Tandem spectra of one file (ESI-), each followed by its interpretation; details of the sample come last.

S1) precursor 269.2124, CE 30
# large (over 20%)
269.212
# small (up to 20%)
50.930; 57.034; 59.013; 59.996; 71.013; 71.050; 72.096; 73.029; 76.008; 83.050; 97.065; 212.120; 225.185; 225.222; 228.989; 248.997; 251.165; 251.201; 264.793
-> Tentative composition C16H29O3-. (p = 0.79). RT = 1.2 min.
Peak formulas, by exact mass: 57.034 C3H5O-; 59.013 C2H3O2-; 71.013 C3H3O2- (loss of C13H26O); 71.050 C4H7O- (loss of C12H22O2); 73.029 C3H5O2- (loss of C13H24O); 83.050 C5H7O- (loss of C11H22O2); 97.065 C6H9O- (loss of C10H20O2); 225.185 C14H25O2- (loss of C2H4O); 225.222 C15H29O- (loss of CO2); 251.201 C16H27O2- (loss of H2O); 269.212 precursor
Candidates for C16H30O3 [M-H]-, with the chance of each: 11-Oxohexadecanoic acid, CCCCCC(=O)CCCCCCCCCC(=O)O, p=13%; 15-oxo-hexadecanoic acid, CC(=O)CCCCCCCCCCCCCC(=O)O, p=8%; other, p=79%

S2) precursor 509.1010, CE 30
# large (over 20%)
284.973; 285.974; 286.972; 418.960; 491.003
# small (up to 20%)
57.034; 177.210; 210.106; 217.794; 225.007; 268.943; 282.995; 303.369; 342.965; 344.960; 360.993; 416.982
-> Likely inorganic or metal-containing ion. (p = 0.65) The spectrum may be mixed. RT = 1.2 min

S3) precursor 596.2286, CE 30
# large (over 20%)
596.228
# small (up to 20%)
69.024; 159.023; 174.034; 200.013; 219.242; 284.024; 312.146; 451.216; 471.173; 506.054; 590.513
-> [M-H]- of C26H34F3N7O4S, probably Elexacaftor, Cc1nn(C)cc1S(=O)(=O)NC(=O)c1ccc(-n2ccc(OCC(C)(C)C(F)(F)F)n2)nc1N1CC(C)CC1(C)C. Likely class: Pyridines and derivatives. (p = 0.89). RT = 1.2 min.
Candidates for C26H34F3N7O4S [M-H]-, with the chance of each: Elexacaftor, Cc1nn(C)cc1S(=O)(=O)NC(=O)c1ccc(-n2ccc(OCC(C)(C)C(F)(F)F)n2)nc1N1CC(C)CC1(C)C, p=89%; other, p=11%

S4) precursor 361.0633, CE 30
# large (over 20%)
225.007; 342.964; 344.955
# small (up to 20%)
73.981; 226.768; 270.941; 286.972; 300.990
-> Likely inorganic or metal-containing ion. (p = 0.65). RT = 1.3 min

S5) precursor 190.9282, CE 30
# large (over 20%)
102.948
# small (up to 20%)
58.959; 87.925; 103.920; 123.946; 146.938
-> Likely inorganic or metal-containing ion. (p = 0.80). RT = 0.0 min

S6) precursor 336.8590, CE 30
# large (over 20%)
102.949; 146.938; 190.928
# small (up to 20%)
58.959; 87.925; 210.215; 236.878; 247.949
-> Likely inorganic or metal-containing ion. (p = 0.80). RT = 0.0 min

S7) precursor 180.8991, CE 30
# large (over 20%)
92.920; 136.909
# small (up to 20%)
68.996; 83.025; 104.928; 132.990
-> Neutral losses: CO2 to 136.909. RT = 0.1 min

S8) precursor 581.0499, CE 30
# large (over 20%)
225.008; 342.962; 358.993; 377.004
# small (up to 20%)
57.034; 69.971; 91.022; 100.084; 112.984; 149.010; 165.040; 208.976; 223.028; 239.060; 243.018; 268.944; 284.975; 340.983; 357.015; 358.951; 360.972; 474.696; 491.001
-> Ranked ion formulas (unconfirmed): C25H22ClO12S- (score 0.09, explains 98%). The spectrum may be mixed. RT = 1.2 min

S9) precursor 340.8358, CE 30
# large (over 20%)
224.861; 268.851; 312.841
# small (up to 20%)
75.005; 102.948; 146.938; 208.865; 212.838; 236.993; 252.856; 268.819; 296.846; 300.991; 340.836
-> Likely inorganic or metal-containing ion. (p = 0.80). RT = 0.1 min

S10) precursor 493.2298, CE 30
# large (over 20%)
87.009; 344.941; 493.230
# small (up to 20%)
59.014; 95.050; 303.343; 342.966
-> Not annotated. RT = 1.4 min

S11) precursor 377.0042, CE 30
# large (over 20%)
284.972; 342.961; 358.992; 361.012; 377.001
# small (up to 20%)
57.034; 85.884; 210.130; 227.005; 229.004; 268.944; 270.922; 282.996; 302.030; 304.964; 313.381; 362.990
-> Neutral losses: H2O to 358.992. RT = 1.3 min

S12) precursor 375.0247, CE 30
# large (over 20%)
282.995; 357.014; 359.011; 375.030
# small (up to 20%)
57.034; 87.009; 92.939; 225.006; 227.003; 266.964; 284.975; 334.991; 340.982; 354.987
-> Neutral losses: H2O to 357.014. Ranked ion formulas (unconfirmed): C10H17O11P2- (score 0.70, explains 80%). The first would be C10H18O11P2 as [M-H]-. Assuming C10H17O11P2-: peaks explained: 357.014 C10H15O10P2-, 284.975 C3H11O11P2-, 282.995 C4H13O10P2-, 266.964 C3H9O10P2-, 87.009 C3H3O3-, 57.034 C3H5O-. RT = 1.4 min

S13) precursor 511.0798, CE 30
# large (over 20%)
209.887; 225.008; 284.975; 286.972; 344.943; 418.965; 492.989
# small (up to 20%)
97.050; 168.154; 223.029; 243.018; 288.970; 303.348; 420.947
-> Likely inorganic or metal-containing ion. (p = 0.80). RT = 1.3 min

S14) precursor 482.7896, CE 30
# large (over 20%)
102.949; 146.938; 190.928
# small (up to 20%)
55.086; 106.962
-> Likely inorganic or metal-containing ion. (p = 0.80). RT = 0.1 min

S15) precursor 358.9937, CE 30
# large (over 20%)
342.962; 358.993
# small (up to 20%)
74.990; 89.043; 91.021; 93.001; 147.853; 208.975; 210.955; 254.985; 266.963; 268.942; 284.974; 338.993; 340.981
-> Likely inorganic or metal-containing ion. (p = 0.80). RT = 1.3 min

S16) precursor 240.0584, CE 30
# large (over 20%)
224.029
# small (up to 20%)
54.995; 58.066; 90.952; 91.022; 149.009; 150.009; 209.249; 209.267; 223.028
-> Ranked ion formulas (unconfirmed): C13H10N3S- (score 0.46, explains 49%). RT = 1.3 min

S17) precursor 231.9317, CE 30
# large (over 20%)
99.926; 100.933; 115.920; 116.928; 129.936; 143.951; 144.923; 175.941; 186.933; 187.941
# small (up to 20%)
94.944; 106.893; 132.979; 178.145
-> Likely inorganic or metal-containing ion. (p = 0.80). RT = 0.4 min

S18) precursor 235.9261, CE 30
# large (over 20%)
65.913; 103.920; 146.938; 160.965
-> Likely inorganic or metal-containing ion. (p = 0.65). RT = 0.6 min

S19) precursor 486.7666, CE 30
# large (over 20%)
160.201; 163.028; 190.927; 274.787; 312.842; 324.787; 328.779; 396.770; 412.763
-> Likely inorganic or metal-containing ion. (p = 0.65). RT = 0.1 min

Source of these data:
Instrument: Thermo Q Exactive HF hybrid Orbitrap
Study design: HEK293T cells transfected with GFP or SCCPDH-Myc were treated with DMSO or the CF corrector VX-445 to probe the off-target SCCPDH. Untargeted metabolomics tests whether SCCPDH overexpression alters amino acid metabolism and whether VX-445 gives opposite changes.
Run type: pooled QC
Run details: material: HEK cells; chromatography: HILIC; XBridge BEH Amide (100 x 2.1mm,2.5um)
Data set: Photoaffinity ligand of Cystic Fibrosis corrector VX-445 identifies SCCPDH as an off-target
